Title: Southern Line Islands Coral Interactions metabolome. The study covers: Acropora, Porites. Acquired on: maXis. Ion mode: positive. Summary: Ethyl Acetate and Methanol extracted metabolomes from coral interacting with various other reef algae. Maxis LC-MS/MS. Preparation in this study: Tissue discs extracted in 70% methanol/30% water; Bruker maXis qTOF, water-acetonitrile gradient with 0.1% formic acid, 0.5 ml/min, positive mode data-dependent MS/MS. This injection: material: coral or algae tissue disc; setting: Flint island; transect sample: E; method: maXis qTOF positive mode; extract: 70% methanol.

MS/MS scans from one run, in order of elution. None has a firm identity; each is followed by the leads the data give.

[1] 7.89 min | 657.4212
323.184:100 267.120:59 374.300:35[C19H40N3O4+] 415.172:31[C18H27N2O9+] 471.238:26[C22H35N2O9+] 527.299:21[C26H43N2O9+] 528.296:20[C25H42N3O9+] 375.293:19 416.178:19[C16H26N5O8+] 433.185:18 655.411:17 324.192:15 239.170:15[C8H23N4O4+] 600.362:15[C28H50N5O9+ (loss of C3H7N)]
-> Ion formula probably C31H57N6O9+. This spectrum alone may not be enough to confirm it.

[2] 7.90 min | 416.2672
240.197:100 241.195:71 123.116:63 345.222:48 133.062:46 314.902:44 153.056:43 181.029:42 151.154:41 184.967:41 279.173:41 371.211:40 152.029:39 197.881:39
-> Ion formula probably C21H38NO7+. This spectrum alone may not be enough to confirm it. Much of the strong signal is not assigned to this ion.
